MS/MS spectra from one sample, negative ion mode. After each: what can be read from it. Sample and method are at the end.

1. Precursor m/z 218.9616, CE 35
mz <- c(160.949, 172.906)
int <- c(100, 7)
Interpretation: Best ion formula, uncertain: C8H5Cl2O3-. A better scan would help confirm this. Much of the strong signal is not assigned to this ion. Retention 451 s.

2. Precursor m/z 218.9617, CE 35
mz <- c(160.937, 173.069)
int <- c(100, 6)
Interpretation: Best ion formula, uncertain: C8H5Cl2O3-. A better scan would help confirm this. Much of the strong signal is not assigned to this ion. Retention 453 s.

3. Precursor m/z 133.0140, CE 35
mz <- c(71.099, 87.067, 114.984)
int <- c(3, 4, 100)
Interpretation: Best ion formula, uncertain: C4H5O5-. Much of the strong signal is not assigned to this ion. Retention 460 s.

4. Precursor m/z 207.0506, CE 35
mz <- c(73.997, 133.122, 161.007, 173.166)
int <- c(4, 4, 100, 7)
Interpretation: Best ion formula, uncertain: C7H11O7-. Another ion of the same compound would help confirm this. Much of the strong signal is not assigned to this ion. Retention 450 s.

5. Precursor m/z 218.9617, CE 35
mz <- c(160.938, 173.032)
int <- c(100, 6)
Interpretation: The ion is C8H5Cl2O3-. A better scan would help confirm this. Much of the strong signal is not assigned to this ion. Retention 461 s.

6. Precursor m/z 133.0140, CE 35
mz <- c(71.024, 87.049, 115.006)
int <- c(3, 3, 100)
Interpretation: C4H5O5-; most likely C4H6O5 as [M-H]-. No structure assigned. Retention 454 s.

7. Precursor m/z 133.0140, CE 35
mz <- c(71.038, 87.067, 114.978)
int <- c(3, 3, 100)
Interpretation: Best ion formula, uncertain: C4H5O5-. Much of the strong signal is not assigned to this ion. Retention 452 s.

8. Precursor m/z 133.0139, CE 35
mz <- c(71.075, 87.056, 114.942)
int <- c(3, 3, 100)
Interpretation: Best ion formula, uncertain: C4H5O5-. Much of the strong signal is not assigned to this ion. Retention 450 s.

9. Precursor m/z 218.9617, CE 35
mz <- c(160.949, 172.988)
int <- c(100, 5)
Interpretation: Reads as inorganic or metal-containing ion. Confidence 0.65. Retention 459 s.

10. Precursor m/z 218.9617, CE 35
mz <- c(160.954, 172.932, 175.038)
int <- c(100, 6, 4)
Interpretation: The ion is C8H5Cl2O3-. A better scan would help confirm this. Much of the strong signal is not assigned to this ion. Retention 456 s.

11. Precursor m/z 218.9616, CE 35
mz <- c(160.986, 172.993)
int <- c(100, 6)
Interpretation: Reads as inorganic or metal-containing ion. Confidence 0.65. Retention 449 s.

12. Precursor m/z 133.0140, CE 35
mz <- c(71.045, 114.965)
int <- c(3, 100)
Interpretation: The ion is C4H5O5-. A better scan would help confirm this. Much of the strong signal is not assigned to this ion. Retention 462 s.

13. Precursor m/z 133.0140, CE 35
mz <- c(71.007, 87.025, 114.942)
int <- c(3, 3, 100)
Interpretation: Best ion formula, uncertain: C4H5O5-. A better scan would help confirm this. Much of the strong signal is not assigned to this ion. Retention 457 s.

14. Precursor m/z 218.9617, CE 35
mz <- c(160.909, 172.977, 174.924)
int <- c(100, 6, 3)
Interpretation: Reads as inorganic or metal-containing ion. Confidence 0.65. Retention 458 s.

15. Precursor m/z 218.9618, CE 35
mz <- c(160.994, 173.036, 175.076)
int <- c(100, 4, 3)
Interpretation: Best ion formula, uncertain: C8H5Cl2O3-. A better scan would help confirm this. Much of the strong signal is not assigned to this ion. Retention 455 s.

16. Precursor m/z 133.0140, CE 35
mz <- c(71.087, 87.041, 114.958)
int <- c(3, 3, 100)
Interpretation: Reads as inorganic or metal-containing ion. A better scan would help confirm this. Confidence 0.78. Retention 459 s.

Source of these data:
Listed for the study as a whole: Jatropha curcas, blank sample
Mass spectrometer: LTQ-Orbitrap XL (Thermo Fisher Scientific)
Sample: tissue: fruit; isolate: KDRI2022_SE15_JC0002; organism: Jatropha curcas; dev stage: stage 2
Project: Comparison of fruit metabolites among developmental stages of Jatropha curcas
